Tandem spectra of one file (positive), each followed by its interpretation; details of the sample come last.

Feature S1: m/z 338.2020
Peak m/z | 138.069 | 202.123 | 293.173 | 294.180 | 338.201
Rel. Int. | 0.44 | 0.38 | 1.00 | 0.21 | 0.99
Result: Tentatively C1CN(c2nc(N3CCOCC3)nc(N3CCOCC3)n2)CCO1 (C15H24N6O3, [M+H]+). What was isolated is the M+1 isotope of that ion. It comes off at 3.7 min.

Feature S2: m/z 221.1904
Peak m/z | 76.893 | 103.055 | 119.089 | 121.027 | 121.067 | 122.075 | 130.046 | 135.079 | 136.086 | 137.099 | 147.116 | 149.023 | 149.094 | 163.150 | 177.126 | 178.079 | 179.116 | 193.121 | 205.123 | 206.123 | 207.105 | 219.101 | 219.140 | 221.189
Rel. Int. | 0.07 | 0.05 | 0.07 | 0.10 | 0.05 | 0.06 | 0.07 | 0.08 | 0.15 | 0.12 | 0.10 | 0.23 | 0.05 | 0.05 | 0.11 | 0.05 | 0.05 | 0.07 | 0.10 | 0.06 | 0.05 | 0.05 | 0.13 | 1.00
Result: Ion formula C15H25O+; adduct and structure open. A better scan would help confirm this. It comes off at 5.4 min.

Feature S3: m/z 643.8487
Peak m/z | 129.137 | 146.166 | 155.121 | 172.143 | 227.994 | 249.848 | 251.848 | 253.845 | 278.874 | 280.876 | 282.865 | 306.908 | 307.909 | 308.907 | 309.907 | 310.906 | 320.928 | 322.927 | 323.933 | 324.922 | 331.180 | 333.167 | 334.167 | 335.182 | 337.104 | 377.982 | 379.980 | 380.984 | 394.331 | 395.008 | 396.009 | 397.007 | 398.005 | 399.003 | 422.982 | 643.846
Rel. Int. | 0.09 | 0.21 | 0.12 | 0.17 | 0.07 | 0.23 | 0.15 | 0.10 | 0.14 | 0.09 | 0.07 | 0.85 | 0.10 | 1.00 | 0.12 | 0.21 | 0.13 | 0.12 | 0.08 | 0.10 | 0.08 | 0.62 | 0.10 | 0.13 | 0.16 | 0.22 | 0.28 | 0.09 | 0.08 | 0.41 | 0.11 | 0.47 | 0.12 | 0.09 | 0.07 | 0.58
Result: Fragments with one fitting formula: 172.143 C8H18N3O+, 146.166 C7H20N3+. It comes off at 5.6 min.

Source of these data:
Source: Tunicata
Instrument: Bruker Maxis qTOF
Preparation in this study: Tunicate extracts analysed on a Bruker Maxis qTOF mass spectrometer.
Sample metadata: method: Bruker Maxis qTOF; setting: South Africa marine collection; material: tunicate extract
Title: South African Tunicate Collection
Keywords: Tunicates
MassIVE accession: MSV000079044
